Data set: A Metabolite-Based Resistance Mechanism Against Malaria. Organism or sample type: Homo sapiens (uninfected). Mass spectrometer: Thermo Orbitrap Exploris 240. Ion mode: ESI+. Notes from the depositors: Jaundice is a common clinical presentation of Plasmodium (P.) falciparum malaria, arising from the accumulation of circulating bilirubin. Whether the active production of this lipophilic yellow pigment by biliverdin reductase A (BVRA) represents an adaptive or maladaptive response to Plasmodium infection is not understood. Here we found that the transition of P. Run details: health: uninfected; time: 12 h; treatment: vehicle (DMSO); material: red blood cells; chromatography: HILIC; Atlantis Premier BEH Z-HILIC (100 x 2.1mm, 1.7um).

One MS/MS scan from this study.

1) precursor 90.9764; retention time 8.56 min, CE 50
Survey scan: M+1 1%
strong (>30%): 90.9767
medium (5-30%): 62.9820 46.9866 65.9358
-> Likely inorganic or metal-containing ion.
